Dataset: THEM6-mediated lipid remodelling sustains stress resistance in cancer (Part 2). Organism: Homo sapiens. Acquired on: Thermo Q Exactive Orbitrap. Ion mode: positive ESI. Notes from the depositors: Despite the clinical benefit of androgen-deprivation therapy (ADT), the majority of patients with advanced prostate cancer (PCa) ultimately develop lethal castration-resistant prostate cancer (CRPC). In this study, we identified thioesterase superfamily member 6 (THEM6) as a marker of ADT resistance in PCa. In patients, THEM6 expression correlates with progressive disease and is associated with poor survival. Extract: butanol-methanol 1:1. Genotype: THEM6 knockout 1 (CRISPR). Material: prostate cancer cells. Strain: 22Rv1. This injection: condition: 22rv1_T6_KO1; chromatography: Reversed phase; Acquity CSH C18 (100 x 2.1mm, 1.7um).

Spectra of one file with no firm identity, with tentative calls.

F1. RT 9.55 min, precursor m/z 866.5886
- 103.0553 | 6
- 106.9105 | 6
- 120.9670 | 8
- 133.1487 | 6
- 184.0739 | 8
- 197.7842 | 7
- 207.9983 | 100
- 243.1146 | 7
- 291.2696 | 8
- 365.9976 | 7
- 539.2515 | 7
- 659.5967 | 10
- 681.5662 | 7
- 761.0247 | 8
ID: Ion formula probably C46H86NNaO10P+.
Peak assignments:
103.0553 C8H7+
207.9983 C3H8NNaO6P+
291.2696 C20H35O+

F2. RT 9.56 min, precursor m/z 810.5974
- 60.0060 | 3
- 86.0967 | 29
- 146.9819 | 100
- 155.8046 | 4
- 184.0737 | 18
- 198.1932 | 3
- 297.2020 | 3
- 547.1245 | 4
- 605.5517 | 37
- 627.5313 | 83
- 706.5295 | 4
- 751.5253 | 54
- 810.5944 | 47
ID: Ion formula probably C44H86NNaO8P+. This scan alone may not settle the call.
Peak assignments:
86.0967 C5H12N+
146.9819 C2H5NaO4P+
605.5517 C39H73O4+
627.5313 C39H72NaO4+ (C5H14NO4P lost)
751.5253 C41H77NaO8P+ (C3H9N lost)
810.5944 C44H86NNaO8P+ precursor

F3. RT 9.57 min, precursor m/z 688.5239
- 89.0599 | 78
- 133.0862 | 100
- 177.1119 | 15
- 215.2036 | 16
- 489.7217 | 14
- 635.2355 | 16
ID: [M+NH4]+ of C34H70O12; a weak lead is CCCCCCCCCCCCOCCOCCOCCOCCOCCOCCOCCOCCOCCOCCOCCO or something close to it. Likely class: Organooxygen compounds.
Peak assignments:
89.0599 C4H9O2+
133.0862 C6H13O3+
177.1119 C8H17O4+
Structure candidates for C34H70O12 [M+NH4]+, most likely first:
CCCCCCCCCCCCOCCOCCOCCOCCOCCOCCOCCOCCOCCOCCOCCO, p=0.67
something else, p=0.33
